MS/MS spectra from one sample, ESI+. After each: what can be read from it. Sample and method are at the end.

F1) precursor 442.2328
# Major (20-100%)
317.1495 [C17H21N2O4+ (loss of C7H11NO)]; 442.2341 [C24H32N3O5+ (precursor)]; 168.1020 [C9H14NO2+]; 150.0916 [C9H12NO+]; 257.1286 [C15H17N2O2+ (loss of C9H15NO3)]; 382.2121 [C22H28N3O3+ (loss of C2H4O2)]; 150.0550 [C8H8NO2+]; 126.0915 [C7H12NO+]; 180.1019 [C10H14NO2+]; 108.0811 [C7H10N+]; 83.0861 [C6H11+]
# Minor (0-20%)
167.0942 [C9H13NO2+•]; 166.0859 [C9H12NO2+]; 275.1762 [C16H23N2O2+ (loss of C8H9NO3)]
Assignment: Tentative composition C24H32N3O5+. Elutes at 3.2 min.

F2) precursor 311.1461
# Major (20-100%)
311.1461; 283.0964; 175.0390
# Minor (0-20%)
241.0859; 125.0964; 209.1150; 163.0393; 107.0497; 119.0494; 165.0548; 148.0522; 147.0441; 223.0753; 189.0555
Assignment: Tentative composition C14H24NaO6+. This spectrum alone may not be enough to confirm it. Elutes at 3.2 min.

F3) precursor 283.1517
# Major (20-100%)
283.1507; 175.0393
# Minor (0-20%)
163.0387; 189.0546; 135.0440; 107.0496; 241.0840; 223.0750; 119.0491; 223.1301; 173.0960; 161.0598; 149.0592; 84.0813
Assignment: Mass differences fit C2H4O2 to 223.1301. By mass alone: 84.0813 C5H10N+. Elutes at 3.3 min.

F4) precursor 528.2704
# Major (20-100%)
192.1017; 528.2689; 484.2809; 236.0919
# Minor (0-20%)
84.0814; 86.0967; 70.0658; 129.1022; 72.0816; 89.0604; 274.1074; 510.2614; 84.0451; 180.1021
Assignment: Mass differences fit H2O to 510.2614, CO2 to 484.2809. Formula candidates: C28H38N3O7+ (100% of fragment height). The first would be C28H37N3O7 as [M+H]+. Under C28H38N3O7+: assigned ions: 510.2614 C28H36N3O6+, 484.2809 C27H38N3O5+, 274.1074 C15H16NO4+, 236.0919 C12H14NO4+, 192.1017 C11H14NO2+, 180.1021 C10H14NO2+, 129.1022 C6H13N2O+, 86.0967 C5H12N+, 84.0814 C5H10N+, 84.0451 C4H6NO+, 72.0816 C4H10N+, 70.0658 C4H8N+. Elutes at 3.3 min.

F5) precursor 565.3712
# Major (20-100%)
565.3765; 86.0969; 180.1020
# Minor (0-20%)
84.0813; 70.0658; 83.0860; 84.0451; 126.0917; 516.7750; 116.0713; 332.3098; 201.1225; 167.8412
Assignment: By mass alone: 126.0917 C7H12NO+, 116.0713 C5H10NO2+, 86.0969 C5H12N+, 84.0813 C5H10N+, 84.0451 C4H6NO+, 83.0860 C6H11+, 70.0658 C4H8N+. Elutes at 3.3 min.

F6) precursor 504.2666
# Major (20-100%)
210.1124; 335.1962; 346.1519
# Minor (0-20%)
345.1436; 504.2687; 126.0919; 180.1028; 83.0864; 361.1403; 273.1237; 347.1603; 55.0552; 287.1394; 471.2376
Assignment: By mass alone: 126.0919 C7H12NO+, 83.0864 C6H11+. Elutes at 3.4 min.

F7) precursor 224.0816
# Major (20-100%)
207.0553 [C13H7N2O+ (loss of NH3)]; 224.0817 [C13H10N3O+ (precursor)]
# Minor (0-20%)
179.0601 [C12H7N2+ (loss of CH3NO)]; 181.0761 [C12H9N2+ (loss of HNCO)]; 196.0871
Assignment: [M+H]+ of C13H9N3O; best candidate, uncertain: phenazine-1-carboxamide, NC(=O)c1cccc2nc3ccccc3nc12. Elutes at 3.5 min.
Candidates for C13H9N3O [M+H]+, with the chance of each: phenazine-1-carboxamide, NC(=O)c1cccc2nc3ccccc3nc12: 59%; not listed: 41%

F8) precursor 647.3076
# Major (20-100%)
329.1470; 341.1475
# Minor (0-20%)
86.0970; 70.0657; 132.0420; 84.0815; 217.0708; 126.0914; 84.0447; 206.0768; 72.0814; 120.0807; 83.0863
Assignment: By mass alone: 126.0914 C7H12NO+, 86.0970 C5H12N+, 84.0815 C5H10N+, 84.0447 C4H6NO+, 70.0657 C4H8N+. Elutes at 3.5 min.

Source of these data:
Sample origin: Homo sapiens
MS platform: Q Exactive
Method: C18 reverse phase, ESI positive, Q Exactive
Extract: methanol-water (1:1)
Clinical group: rheumatoid arthritis
Time: visit T2
Material: feces
Treatment: anti-inflammatory diet
Title: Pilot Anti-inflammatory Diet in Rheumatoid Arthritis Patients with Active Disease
Tags: rheumatoid arthritis, diet
